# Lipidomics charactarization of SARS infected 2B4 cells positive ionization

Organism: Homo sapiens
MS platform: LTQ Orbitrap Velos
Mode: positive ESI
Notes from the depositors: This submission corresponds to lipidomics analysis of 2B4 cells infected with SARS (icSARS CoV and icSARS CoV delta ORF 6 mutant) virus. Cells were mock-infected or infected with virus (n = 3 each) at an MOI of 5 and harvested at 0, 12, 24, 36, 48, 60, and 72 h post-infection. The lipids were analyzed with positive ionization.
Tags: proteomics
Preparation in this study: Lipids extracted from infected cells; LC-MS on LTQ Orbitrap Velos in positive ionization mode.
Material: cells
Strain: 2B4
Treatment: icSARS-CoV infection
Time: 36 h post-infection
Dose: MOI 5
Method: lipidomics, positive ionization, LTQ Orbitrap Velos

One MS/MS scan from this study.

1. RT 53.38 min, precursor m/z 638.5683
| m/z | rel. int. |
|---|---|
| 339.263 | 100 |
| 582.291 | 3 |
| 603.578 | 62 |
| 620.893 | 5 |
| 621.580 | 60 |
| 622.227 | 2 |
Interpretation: Ion formula probably C39H76NO5+. This scan alone may not settle the call. Much of the strong signal is not assigned to this ion.
